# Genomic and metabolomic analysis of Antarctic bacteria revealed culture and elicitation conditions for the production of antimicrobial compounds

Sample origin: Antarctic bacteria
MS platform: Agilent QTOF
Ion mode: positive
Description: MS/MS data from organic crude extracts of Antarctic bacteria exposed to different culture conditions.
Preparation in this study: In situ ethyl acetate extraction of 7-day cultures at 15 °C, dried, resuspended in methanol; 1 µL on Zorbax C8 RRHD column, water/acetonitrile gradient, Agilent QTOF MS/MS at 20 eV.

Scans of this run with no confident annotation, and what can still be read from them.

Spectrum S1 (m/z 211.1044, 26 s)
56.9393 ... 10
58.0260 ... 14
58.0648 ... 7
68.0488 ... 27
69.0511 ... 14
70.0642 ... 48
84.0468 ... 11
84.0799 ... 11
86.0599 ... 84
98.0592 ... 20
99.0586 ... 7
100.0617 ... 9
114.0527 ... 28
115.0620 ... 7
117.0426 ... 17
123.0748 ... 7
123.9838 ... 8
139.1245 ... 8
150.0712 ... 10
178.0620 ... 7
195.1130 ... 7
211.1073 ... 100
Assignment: By mass alone: 86.0599 C4H8NO+, 84.0799 C5H10N+, 70.0642 C4H8N+, 58.0648 C3H8N+. Often a marker: 70.0642 (proline immonium); isomers are possible. No formula scored well. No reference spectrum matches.

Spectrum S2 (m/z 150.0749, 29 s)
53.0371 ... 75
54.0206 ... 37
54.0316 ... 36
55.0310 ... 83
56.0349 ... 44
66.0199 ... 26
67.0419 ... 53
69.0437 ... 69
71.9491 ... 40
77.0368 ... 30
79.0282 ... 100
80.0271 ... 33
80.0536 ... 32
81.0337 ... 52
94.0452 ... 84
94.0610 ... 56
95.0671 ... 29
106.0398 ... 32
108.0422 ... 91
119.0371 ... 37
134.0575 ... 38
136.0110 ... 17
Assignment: By mass alone: 69.0437 C3H5N2+. No formula scored well. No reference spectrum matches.

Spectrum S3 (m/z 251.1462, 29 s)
54.0358 ... 5
54.9851 ... 6
55.9339 ... 8
56.0479 ... 9 C3H6N+
56.9408 ... 4
68.0491 ... 6 C4H6N+
69.0723 ... 11
70.0657 ... 6 C4H8N+
81.0455 ... 22 C4H5N2+
82.0521 ... 52
83.0611 ... 49 C4H7N2+
84.0801 ... 5 C5H10N+
84.9602 ... 6
86.0943 ... 16
93.0472 ... 14
95.0581 ... 18
97.0736 ... 9
103.9780 ... 5
107.0583 ... 6
110.0711 ... 100 C5H8N3+
111.0731 ... 9
172.8739 ... 5
Assignment: Ion formula probably C12H19N4O2+. Class: Carboxylic acids and derivatives.

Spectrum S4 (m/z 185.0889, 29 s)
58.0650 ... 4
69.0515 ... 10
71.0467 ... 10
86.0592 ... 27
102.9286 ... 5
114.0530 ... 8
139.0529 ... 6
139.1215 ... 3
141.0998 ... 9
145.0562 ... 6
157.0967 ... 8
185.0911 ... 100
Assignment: Losses from the precursor: CO2 to 141.0998. By mass alone: 86.0592 C4H8NO+, 58.0650 C3H8N+. No formula scored well. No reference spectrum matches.

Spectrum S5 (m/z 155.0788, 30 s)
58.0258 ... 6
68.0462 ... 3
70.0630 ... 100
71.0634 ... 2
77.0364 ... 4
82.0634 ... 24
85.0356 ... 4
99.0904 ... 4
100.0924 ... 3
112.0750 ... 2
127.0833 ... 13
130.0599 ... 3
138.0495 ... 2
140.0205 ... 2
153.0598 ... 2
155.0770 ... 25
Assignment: Ion formula probably C5H12N2NaO2+. This ion alone may not settle the call. Much of the strong signal is not assigned to this ion.

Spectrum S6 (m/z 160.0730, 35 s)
51.0201 ... 7
65.0367 ... 8 C5H5+ loss of C5H5NO
66.0410 ... 5
77.0375 ... 28 C6H5+ loss of C4H5NO
78.0300 ... 5
89.0399 ... 15 C7H5+ loss of C3H5NO
92.0530 ... 7
102.0430 ... 9
103.0539 ... 12 C8H7+ loss of C2H3NO
106.0605 ... 6
115.0535 ... 37 C9H7+ loss of CH3NO
116.0565 ... 10
117.0558 ... 31
118.0598 ... 14
128.0514 ... 6
129.0560 ... 9
130.0640 ... 100 C9H8N+ loss of CH2O
131.0670 ... 27
132.0775 ... 9
142.0630 ... 10
143.0721 ... 25
158.0571 ... 6
Assignment: [M+H]+ of C10H9NO; best candidate, uncertain: quinolin-4-ylmethanol, OCc1ccnc2ccccc12. Class: Quinolines and derivatives.
Possible structures for C10H9NO [M+H]+ (probability): 57% quinolin-4-ylmethanol, OCc1ccnc2ccccc12 | 43% something else

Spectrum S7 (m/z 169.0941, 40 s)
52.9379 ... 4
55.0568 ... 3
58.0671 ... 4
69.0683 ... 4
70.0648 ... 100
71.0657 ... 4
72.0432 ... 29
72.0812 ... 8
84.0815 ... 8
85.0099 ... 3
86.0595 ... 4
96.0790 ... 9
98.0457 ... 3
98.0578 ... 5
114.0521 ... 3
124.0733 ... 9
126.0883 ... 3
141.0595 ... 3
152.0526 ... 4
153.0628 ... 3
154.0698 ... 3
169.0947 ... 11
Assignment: By mass alone: 84.0815 C5H10N+, 72.0812 C4H10N+, 72.0432 C3H6NO+, 70.0648 C4H8N+. Often a marker: 70.0648 (proline immonium); isomers are possible. No formula scored well. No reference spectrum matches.

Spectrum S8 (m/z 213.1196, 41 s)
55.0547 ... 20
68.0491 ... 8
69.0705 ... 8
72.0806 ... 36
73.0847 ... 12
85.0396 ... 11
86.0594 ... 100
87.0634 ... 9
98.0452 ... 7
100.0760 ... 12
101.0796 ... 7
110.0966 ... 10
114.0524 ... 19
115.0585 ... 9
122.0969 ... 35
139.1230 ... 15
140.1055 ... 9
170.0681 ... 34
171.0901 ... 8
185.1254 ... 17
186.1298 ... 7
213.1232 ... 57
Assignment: Losses from the precursor: CO to 185.1254. By mass alone: 86.0594 C4H8NO+, 72.0806 C4H10N+, 69.0705 C5H9+, 55.0547 C4H7+. No formula scored well. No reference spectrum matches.

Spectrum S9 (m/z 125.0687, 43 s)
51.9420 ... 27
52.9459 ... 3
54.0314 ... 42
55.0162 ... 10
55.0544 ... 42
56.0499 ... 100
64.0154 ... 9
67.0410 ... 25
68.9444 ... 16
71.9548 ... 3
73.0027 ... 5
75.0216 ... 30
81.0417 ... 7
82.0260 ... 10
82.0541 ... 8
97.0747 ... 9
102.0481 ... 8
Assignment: By mass alone: 56.0499 C3H6N+, 55.0544 C4H7+, 55.0162 C3H3O+. No formula scored well. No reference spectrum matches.

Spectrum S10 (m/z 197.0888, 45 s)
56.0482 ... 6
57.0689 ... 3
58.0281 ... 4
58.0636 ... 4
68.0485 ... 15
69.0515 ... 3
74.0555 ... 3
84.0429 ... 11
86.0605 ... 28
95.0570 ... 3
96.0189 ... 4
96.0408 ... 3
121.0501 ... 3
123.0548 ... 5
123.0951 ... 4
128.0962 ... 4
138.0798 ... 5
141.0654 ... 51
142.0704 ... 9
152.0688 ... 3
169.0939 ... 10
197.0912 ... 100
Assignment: Losses from the precursor: CO to 169.0939. By mass alone: 86.0605 C4H8NO+, 58.0636 C3H8N+, 58.0281 C2H4NO+, 57.0689 C4H9+, 56.0482 C3H6N+. No formula scored well. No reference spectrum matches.

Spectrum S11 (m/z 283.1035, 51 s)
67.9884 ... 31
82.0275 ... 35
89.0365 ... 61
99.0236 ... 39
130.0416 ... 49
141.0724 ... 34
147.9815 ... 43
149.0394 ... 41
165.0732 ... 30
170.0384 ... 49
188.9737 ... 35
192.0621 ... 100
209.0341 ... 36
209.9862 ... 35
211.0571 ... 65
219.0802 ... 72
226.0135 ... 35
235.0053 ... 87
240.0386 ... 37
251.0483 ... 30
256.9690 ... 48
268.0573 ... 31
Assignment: Ion formula probably C16H15N2O3+. This scan alone may not settle the call. Much of the strong signal is not assigned to this ion.

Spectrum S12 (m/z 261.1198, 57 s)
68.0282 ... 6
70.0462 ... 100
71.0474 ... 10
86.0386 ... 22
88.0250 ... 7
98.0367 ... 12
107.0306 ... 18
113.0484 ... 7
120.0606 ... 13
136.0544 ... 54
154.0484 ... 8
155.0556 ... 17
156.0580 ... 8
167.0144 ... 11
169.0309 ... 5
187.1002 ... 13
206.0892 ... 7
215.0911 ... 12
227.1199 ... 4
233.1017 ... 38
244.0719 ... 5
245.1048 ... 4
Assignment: Composition C14H17N2O3+; not identified further. This scan alone may not settle the call.

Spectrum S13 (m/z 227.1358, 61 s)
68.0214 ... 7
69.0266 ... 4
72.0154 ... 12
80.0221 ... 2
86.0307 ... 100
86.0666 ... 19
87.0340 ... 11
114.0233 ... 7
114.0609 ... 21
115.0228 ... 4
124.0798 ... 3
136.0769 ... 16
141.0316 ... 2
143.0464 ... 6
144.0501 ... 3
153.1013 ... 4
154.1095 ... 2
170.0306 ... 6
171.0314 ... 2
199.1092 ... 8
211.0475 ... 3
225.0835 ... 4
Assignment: Ion formula probably C11H19N2O3+. This scan alone may not settle the call. Much of the strong signal is not assigned to this ion.

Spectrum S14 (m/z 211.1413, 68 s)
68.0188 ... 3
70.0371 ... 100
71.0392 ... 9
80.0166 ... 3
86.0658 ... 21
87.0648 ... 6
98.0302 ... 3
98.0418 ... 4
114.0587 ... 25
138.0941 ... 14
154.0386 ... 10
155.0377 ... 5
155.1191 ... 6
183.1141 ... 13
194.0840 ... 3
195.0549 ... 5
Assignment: Ion formula probably C11H19N2O2+. Much of the strong signal is not assigned to this ion.

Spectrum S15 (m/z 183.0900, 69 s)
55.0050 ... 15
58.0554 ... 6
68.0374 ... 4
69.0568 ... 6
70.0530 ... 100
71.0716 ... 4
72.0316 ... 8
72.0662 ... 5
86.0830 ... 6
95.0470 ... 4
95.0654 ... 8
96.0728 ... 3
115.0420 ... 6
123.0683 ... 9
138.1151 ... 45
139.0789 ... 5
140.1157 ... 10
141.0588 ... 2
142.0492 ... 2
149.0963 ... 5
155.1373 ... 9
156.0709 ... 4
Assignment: [M+H]+ of C12H10N2; best candidate, uncertain: Harman, Cc1nccc2c1[nH]c1ccccc12. This scan alone may not settle the call.
Possible structures for C12H10N2 [M+H]+ (probability): 53% Harman, Cc1nccc2c1[nH]c1ccccc12 | 8% Marinoquinoline J, Cn1cc2nccc-2c2ccccc21 | 6% Marinoquinoline A, Cc1nc2ccccc2c2cc[nH]c12 | 3% Cc1[nH]ccc2c3ccccc3nc1-2 (in silico) | 30% something else

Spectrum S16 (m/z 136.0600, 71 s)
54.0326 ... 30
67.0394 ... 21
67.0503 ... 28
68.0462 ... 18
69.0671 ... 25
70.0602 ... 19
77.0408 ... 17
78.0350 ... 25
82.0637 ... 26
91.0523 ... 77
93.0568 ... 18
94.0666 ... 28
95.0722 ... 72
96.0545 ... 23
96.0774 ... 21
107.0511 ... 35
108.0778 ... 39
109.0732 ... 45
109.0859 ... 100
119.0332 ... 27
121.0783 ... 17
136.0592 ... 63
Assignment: Losses from the precursor: NH3 to 119.0332. No formula scored well. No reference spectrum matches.

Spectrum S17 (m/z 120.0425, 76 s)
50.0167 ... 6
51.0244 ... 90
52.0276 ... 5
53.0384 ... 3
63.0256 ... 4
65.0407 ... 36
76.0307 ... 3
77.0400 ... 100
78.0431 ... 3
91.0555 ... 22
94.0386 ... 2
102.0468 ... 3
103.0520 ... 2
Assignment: Ion formula probably C5H7NNaO+. This ion alone may not settle the call. Much of the strong signal is not assigned to this ion.

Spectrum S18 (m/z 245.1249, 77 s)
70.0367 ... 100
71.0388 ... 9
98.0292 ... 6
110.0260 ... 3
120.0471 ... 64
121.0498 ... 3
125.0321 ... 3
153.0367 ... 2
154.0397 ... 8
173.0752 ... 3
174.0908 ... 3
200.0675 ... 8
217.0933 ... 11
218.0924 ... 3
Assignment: Ion formula probably C14H17N2O2+. This scan alone may not settle the call.

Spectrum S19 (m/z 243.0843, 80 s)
51.0235 ... 16 C4H3+
70.0652 ... 17
77.0400 ... 11 C6H5+ phenyl
91.0544 ... 21 C7H7+
103.0534 ... 100 C8H7+
104.0531 ... 10
104.0623 ... 8
116.0488 ... 28 C8H6N+
118.0658 ... 39 C8H8N+
128.0483 ... 13 C9H6N+
129.0447 ... 7 C8H5N2+
129.0574 ... 6
130.0641 ... 16 C9H8N+
131.0634 ... 6
143.0557 ... 6 C4H7N4O2+
145.0762 ... 33 C9H9N2+ loss of C3H2N2O2
146.0779 ... 11
157.0602 ... 24
170.0719 ... 23
172.0887 ... 21
198.0653 ... 31 C11H8N3O+ loss of CH3NO
199.0989 ... 8 C11H11N4+ loss of CO2
Assignment: [M+H]+ of C12H10N4O2, probably lumichrome, Cc1cc2nc3[nH]c(=O)[nH]c(=O)c3nc2cc1C. This scan alone may not settle the call.
Possible structures for C12H10N4O2 [M+H]+ (probability): 70% lumichrome, Cc1cc2nc3[nH]c(=O)[nH]c(=O)c3nc2cc1C | 4% 6,9-dimethyl-1H-benzo[g]pteridine-2,4-dione, Cc1ccc(C)c2nc3c(=O)[nH]c(=O)[nH]c3nc12 | 3% 8,9-dimethyl-1H-pyrimido[5,4-c]cinnoline-2,4-dione, Cc1cc2nnc3c(=O)[nH]c(=O)[nH]c3c2cc1C | 3% Cc1cc2nc3[nH]c(=O)c(=O)[nH]c3nc2cc1C | 20% something else

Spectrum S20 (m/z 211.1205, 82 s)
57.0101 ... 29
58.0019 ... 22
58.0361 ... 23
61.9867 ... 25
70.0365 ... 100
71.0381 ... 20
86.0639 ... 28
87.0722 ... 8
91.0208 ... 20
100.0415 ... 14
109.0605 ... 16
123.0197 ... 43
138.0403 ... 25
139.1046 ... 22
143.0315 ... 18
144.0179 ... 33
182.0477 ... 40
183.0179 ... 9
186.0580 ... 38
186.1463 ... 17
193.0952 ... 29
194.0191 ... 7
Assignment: Ion formula probably C14H15N2+. This scan alone may not settle the call. Much of the strong signal is not assigned to this ion.

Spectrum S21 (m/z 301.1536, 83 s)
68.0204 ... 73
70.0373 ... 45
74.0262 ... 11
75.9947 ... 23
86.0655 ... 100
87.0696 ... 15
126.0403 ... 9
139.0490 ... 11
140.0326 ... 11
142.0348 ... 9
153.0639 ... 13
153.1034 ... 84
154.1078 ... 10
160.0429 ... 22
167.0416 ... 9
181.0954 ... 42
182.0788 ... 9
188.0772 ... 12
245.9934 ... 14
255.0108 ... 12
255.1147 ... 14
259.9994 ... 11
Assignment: Ion formula probably C17H21N2O3+. This scan alone may not settle the call. Much of the strong signal is not assigned to this ion.

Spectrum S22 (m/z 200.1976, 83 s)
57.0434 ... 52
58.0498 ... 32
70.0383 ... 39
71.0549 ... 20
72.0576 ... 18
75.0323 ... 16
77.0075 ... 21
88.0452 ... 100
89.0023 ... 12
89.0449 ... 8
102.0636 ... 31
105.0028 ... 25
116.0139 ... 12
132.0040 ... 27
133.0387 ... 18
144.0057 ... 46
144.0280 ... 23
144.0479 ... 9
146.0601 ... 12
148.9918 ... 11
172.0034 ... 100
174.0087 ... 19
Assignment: No formula scored well. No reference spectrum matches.
